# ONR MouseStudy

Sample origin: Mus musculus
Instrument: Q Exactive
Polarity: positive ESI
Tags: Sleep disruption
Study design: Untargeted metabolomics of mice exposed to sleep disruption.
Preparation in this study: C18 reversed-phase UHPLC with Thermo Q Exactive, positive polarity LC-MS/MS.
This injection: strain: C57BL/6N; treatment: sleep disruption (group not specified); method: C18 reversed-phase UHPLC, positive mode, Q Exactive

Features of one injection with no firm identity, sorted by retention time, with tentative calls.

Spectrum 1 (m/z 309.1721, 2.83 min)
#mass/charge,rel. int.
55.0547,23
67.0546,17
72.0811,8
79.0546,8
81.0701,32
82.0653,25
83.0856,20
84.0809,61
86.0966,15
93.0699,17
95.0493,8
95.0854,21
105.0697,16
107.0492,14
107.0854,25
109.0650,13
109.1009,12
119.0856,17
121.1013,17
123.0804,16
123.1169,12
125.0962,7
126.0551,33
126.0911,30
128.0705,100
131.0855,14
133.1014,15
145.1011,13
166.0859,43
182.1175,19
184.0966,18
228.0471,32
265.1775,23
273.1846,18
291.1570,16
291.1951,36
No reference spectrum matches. No confident formula. Fragments with one fitting formula: 145.1011 C11H13+, 131.0855 C10H11+, 123.1169 C9H15+, 119.0856 C9H11+, 109.1009 C8H13+, 109.0650 C7H9O+, 107.0854 C8H11+, 105.0697 C8H9+, 95.0854 C7H11+, 95.0493 C6H7O+, 93.0699 C7H9+, 86.0966 C5H12N+, 84.0809 C5H10N+, 83.0856 C6H11+, 82.0653 C5H8N+, 81.0701 C6H9+, 79.0546 C6H7+, 72.0811 C4H10N+, 67.0546 C5H7+, 55.0547 C4H7+. Often a marker: 84.0809 (lysine or pipecolate immonium); isomers are possible.

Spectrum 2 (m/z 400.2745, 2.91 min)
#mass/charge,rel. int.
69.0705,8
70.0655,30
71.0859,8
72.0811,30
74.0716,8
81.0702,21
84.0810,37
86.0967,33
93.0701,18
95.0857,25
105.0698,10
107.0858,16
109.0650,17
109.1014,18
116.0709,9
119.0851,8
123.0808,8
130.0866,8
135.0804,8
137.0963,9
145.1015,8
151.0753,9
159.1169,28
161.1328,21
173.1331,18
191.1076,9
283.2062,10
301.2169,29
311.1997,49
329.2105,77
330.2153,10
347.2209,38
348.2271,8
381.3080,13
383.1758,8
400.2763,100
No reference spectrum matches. No confident formula. Fragments with one fitting formula: 173.1331 C13H17+, 161.1328 C12H17+, 159.1169 C12H15+, 145.1015 C11H13+, 137.0963 C9H13O+, 130.0866 C6H12NO2+, 123.0808 C8H11O+, 119.0851 C9H11+, 116.0709 C5H10NO2+, 109.1014 C8H13+, 109.0650 C7H9O+, 107.0858 C8H11+, 105.0698 C8H9+, 95.0857 C7H11+, 93.0701 C7H9+, 86.0967 C5H12N+, 84.0810 C5H10N+, 81.0702 C6H9+, 74.0716 C2H8N3+, 72.0811 C4H10N+, 71.0859 C5H11+, 70.0655 C4H8N+, 69.0705 C5H9+. Often a marker: 86.0967 (leucine or isoleucine immonium), 84.0810 (lysine or pipecolate immonium), 70.0655 (proline immonium); isomers are possible.

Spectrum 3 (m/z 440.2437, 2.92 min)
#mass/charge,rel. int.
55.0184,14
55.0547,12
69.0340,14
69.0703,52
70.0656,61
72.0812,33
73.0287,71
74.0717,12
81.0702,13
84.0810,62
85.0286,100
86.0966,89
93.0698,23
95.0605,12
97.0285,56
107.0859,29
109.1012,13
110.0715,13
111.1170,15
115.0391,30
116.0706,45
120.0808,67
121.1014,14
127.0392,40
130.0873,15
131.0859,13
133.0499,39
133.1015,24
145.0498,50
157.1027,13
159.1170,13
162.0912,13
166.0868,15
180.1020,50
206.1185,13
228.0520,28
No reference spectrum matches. Tentative formulas, best first: C26H34NO5+ (score 0.62, explains 93%); C23H38NO5S+ (score 0.10, explains 93%). If C26H34NO5+: main product ions: 206.1185 C12H16NO2+, 180.1020 C10H14NO2+, 166.0868 C9H12NO2+, 162.0912 C10H12NO+, 159.1170 C12H15+, 145.0498 C6H9O4+, 133.0499 C5H9O4+, 131.0859 C10H11+, 130.0873 C6H12NO2+, 127.0392 C6H7O3+, 120.0808 C8H10N+, 116.0706 C5H10NO2+, 115.0391 C5H7O3+, 111.1170 C8H15+, 109.1012 C8H13+, 107.0859 C8H11+, 97.0285 C5H5O2+, 93.0698 C7H9+, 86.0966 C5H12N+, 85.0286 C4H5O2+, 84.0810 C5H10N+, 81.0702 C6H9+, 73.0287 C3H5O2+, 72.0812 C4H10N+, 70.0656 C4H8N+, 69.0703 C5H9+, 69.0340 C4H5O+, 55.0547 C4H7+, 55.0184 C3H3O+.

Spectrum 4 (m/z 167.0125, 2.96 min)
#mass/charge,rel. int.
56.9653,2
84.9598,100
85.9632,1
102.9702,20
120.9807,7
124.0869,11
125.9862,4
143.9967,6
Probably not a sample metabolite as such: calcium adduct ion, CaC5H7N2O2+. Confidence 0.89.

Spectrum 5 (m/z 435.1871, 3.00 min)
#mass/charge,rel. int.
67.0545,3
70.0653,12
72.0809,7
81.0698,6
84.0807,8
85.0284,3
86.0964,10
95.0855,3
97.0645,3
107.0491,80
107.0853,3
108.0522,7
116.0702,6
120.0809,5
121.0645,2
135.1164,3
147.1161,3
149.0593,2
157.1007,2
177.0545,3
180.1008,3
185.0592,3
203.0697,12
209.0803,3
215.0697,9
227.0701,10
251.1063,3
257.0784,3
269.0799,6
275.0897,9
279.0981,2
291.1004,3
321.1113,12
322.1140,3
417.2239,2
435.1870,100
Tentative composition C23H28N2NaO5+. This ion alone may not settle the call. Confidence 0.52.
Peaks: 67.0545: C5H7+; 70.0653: C4H8N+; 72.0809: C4H10N+; 81.0698: C6H9+; 84.0807: C5H10N+; 86.0964: C5H12N+; 107.0491: C7H7O+; 107.0853: C8H11+; 116.0702: C5H10NO2+; 120.0809: C8H10N+; 203.0697: C12H11O3+; 209.0803: C11H13O4+; 215.0697: C13H11O3+; 227.0701: C14H11O3+; 275.0897: C13H16NaO5+; 435.1870: C23H28N2NaO5+ precursor

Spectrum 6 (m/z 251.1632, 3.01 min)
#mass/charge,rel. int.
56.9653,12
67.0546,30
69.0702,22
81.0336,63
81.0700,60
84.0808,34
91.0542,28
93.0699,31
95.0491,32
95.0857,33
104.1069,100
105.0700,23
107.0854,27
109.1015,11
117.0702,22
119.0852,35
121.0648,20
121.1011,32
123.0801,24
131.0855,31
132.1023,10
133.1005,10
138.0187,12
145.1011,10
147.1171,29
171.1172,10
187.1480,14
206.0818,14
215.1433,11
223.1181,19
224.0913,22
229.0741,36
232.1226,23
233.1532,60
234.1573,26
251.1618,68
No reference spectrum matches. No confident formula. Mass differences fit H2O to 233.1532, 2 H2O to 215.1433, CH2O2 + H2O to 187.1480. Fragments with one fitting formula: 147.1171 C11H15+, 145.1011 C11H13+, 131.0855 C10H11+, 119.0852 C9H11+, 117.0702 C9H9+, 109.1015 C8H13+, 107.0854 C8H11+, 105.0700 C8H9+, 104.1069 C5H14NO+, 95.0857 C7H11+, 93.0699 C7H9+, 91.0542 C7H7+, 84.0808 C5H10N+, 81.0700 C6H9+, 81.0336 C5H5O+, 69.0702 C5H9+, 67.0546 C5H7+. Often a marker: 104.1069 (choline), 91.0542 (benzyl or tropylium), 84.0808 (lysine or pipecolate immonium); isomers are possible.

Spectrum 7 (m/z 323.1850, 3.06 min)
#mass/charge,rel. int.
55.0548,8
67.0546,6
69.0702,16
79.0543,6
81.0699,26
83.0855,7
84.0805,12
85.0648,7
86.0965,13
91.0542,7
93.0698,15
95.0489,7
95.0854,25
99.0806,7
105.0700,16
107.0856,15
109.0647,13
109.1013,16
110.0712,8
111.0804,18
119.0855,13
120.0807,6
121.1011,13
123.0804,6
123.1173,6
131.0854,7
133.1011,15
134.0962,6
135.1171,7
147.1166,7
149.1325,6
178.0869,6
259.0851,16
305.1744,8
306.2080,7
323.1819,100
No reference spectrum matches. Tentative formulas, best first: C19H23N4O+ (score 0.27, explains 95%). Mass differences fit H2O to 305.1744. Fragments with one fitting formula: 149.1325 C11H17+, 147.1166 C11H15+, 135.1171 C10H15+, 134.0962 C9H12N+, 131.0854 C10H11+, 123.1173 C9H15+, 120.0807 C8H10N+, 119.0855 C9H11+, 109.1013 C8H13+, 107.0856 C8H11+, 105.0700 C8H9+, 99.0806 C6H11O+, 95.0854 C7H11+, 93.0698 C7H9+, 91.0542 C7H7+, 86.0965 C5H12N+, 84.0805 C5H10N+, 83.0855 C6H11+, 81.0699 C6H9+, 79.0543 C6H7+, 69.0702 C5H9+, 67.0546 C5H7+, 55.0548 C4H7+. Often a marker: 120.0807 (phenylalanine immonium), 91.0542 (benzyl or tropylium), 86.0965 (leucine or isoleucine immonium); isomers are possible.

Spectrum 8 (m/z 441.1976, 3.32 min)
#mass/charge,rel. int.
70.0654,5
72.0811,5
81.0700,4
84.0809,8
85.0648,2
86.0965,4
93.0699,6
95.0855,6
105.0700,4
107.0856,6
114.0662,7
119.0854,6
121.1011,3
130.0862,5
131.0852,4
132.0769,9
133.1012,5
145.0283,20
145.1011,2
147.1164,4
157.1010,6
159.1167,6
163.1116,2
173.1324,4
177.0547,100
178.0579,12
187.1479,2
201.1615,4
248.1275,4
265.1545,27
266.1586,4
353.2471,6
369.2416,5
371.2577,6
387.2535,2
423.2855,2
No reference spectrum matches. Tentative formulas, best first: C19H29N4O8+ (score 0.09, explains 89%). Fragments with one fitting formula: 159.1167 C12H15+, 157.1010 C12H13+, 119.0854 C9H11+, 107.0856 C8H11+, 95.0855 C7H11+, 93.0699 C7H9+, 84.0809 C5H10N+, 72.0811 C4H10N+.

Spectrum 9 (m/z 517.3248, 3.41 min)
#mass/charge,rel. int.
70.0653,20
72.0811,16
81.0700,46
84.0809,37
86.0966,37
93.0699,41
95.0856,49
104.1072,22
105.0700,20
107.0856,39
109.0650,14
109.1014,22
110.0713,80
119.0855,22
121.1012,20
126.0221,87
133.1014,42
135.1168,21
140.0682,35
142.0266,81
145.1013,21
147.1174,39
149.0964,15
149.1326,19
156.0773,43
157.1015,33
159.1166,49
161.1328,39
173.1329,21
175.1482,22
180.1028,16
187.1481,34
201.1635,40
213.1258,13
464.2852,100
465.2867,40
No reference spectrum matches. No confident formula. Fragments with one fitting formula: 173.1329 C13H17+, 161.1328 C12H17+, 159.1166 C12H15+, 157.1015 C12H13+, 149.1326 C11H17+, 149.0964 C10H13O+, 147.1174 C11H15+, 145.1013 C11H13+, 135.1168 C10H15+, 119.0855 C9H11+, 109.1014 C8H13+, 109.0650 C7H9O+, 107.0856 C8H11+, 105.0700 C8H9+, 104.1072 C5H14NO+, 95.0856 C7H11+, 93.0699 C7H9+, 86.0966 C5H12N+, 84.0809 C5H10N+, 81.0700 C6H9+, 72.0811 C4H10N+, 70.0653 C4H8N+. Often a marker: 104.1072 (choline), 86.0966 (leucine or isoleucine immonium), 84.0809 (lysine or pipecolate immonium); isomers are possible.

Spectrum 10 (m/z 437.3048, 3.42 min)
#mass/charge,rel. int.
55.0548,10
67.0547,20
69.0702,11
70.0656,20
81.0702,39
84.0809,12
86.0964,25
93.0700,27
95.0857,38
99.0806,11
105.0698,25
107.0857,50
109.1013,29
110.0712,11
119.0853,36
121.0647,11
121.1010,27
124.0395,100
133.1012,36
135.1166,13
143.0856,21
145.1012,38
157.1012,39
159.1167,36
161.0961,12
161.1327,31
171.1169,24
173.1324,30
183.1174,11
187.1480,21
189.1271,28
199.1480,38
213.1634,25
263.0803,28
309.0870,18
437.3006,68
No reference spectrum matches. No confident formula. Fragments with one fitting formula: 173.1324 C13H17+, 171.1169 C13H15+, 161.1327 C12H17+, 159.1167 C12H15+, 157.1012 C12H13+, 145.1012 C11H13+, 143.0856 C11H11+, 135.1166 C10H15+, 124.0395 C6H6NO2+, 119.0853 C9H11+, 110.0712 C5H8N3+, 109.1013 C8H13+, 107.0857 C8H11+, 105.0698 C8H9+, 99.0806 C6H11O+, 95.0857 C7H11+, 93.0700 C7H9+, 86.0964 C5H12N+, 84.0809 C5H10N+, 81.0702 C6H9+, 70.0656 C4H8N+, 69.0702 C5H9+, 67.0547 C5H7+, 55.0548 C4H7+. Often a marker: 86.0964 (leucine or isoleucine immonium), 70.0656 (proline immonium); isomers are possible.

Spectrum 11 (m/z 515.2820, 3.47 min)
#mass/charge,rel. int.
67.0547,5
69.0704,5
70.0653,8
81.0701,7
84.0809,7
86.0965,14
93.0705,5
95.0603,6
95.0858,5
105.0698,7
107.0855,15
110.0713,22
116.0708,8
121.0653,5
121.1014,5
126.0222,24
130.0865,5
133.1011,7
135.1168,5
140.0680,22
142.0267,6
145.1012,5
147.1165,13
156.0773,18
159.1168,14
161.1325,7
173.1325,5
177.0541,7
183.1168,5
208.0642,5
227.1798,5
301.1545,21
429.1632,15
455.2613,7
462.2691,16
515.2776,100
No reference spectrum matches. No confident formula. Mass differences fit C2H4O2 to 455.2613. Fragments with one fitting formula: 173.1325 C13H17+, 161.1325 C12H17+, 159.1168 C12H15+, 147.1165 C11H15+, 145.1012 C11H13+, 135.1168 C10H15+, 130.0865 C6H12NO2+, 121.0653 C8H9O+, 116.0708 C5H10NO2+, 107.0855 C8H11+, 105.0698 C8H9+, 95.0858 C7H11+, 95.0603 C5H7N2+, 93.0705 C7H9+, 86.0965 C5H12N+, 84.0809 C5H10N+, 81.0701 C6H9+, 70.0653 C4H8N+, 69.0704 C5H9+, 67.0547 C5H7+. Often a marker: 86.0965 (leucine or isoleucine immonium), 84.0809 (lysine or pipecolate immonium), 70.0653 (proline immonium); isomers are possible.

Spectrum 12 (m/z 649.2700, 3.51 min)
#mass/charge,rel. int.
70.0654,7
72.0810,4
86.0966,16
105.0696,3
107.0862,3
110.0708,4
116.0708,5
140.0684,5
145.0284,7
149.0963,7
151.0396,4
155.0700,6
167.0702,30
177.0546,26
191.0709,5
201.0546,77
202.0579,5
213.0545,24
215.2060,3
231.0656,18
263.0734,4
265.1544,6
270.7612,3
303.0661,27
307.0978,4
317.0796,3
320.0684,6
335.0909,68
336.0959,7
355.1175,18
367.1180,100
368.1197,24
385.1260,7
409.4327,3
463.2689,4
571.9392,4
Likely formula C35H40N2O10 ([M+H]+, ion C35H41N2O10+). Confidence 0.84.
Structure candidates for C35H40N2O10 [M+H]+, most likely first: COc1cc(C=CC(=O)NCCCCNC(=O)C=Cc2cc(OC)c3c(c2)C(CO)C(c2cc(OC)c(O)c(OC)c2)O3)ccc1O (in silico) (0.10); other (0.90)
Peaks: 70.0654: C4H8N+; 72.0810: C4H10N+; 86.0966: C5H12N+; 116.0708: C5H10NO2+; 145.0284: C9H5O2+; 149.0963: C10H13O+; 155.0700: C8H11O3+; 167.0702: C9H11O3+; 177.0546: C10H9O3+; 191.0709: C11H11O3+; 201.0546: C12H9O3+; 213.0545: C13H9O3+; 231.0656: C13H11O4+; 265.1544: C14H21N2O3+; 303.0661: C19H11O4+; 307.0978: C19H15O4+; 335.0909: C20H15O5+; 355.1175: C20H19O6+; 367.1180: C21H19O6+

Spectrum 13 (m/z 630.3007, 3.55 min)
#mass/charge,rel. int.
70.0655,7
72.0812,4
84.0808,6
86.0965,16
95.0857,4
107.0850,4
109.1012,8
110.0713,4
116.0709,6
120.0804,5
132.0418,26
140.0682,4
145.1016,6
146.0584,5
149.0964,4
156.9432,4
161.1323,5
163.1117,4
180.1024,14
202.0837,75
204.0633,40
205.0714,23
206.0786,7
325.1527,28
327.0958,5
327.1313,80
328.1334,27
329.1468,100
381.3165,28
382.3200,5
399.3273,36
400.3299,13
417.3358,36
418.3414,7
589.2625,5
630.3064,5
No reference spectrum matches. Tentative formulas, best first: C28H50NNaO11P+ (score 0.39, explains 100%). Fragments with one fitting formula: 145.1016 C11H13+, 120.0804 C8H10N+, 116.0709 C5H10NO2+, 109.1012 C8H13+, 86.0965 C5H12N+, 84.0808 C5H10N+, 70.0655 C4H8N+. Often a marker: 86.0965 (leucine or isoleucine immonium); isomers are possible.

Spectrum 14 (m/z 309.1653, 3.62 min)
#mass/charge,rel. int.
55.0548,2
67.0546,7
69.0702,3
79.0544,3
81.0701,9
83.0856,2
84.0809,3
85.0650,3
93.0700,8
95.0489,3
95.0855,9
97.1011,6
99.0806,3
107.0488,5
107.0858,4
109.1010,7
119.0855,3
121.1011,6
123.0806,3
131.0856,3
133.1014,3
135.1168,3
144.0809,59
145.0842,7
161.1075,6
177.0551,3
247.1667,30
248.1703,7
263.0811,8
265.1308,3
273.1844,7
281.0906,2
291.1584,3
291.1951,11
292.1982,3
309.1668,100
Tentative composition C15H26NaO5+. A better scan would help confirm this.

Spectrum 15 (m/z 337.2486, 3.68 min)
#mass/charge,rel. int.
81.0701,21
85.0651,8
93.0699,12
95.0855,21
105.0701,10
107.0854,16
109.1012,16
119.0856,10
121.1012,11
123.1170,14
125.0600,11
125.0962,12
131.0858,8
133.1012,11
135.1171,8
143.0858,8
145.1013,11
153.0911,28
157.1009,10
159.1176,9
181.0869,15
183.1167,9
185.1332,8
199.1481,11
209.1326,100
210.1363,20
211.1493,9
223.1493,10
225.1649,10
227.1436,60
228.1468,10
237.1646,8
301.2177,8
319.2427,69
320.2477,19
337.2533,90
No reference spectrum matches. No confident formula. Fragments with one fitting formula: 159.1176 C12H15+, 157.1009 C12H13+, 145.1013 C11H13+, 143.0858 C11H11+, 135.1171 C10H15+, 131.0858 C10H11+, 125.0600 C7H9O2+, 123.1170 C9H15+, 119.0856 C9H11+, 109.1012 C8H13+, 107.0854 C8H11+, 105.0701 C8H9+, 95.0855 C7H11+, 93.0699 C7H9+, 85.0651 C5H9O+, 81.0701 C6H9+.

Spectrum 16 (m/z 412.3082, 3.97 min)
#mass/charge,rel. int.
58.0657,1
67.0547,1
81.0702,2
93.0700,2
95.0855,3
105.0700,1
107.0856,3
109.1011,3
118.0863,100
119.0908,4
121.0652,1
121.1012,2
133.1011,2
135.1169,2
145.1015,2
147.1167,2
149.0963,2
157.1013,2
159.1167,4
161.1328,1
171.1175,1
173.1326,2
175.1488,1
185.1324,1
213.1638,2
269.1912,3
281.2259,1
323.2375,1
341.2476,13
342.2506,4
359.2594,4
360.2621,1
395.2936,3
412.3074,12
Tentative composition C23H42NO5+. A better scan would help confirm this. Confidence 0.83.
Peaks: 341.2476: C23H33O2+; 412.3074: C23H42NO5+ precursor
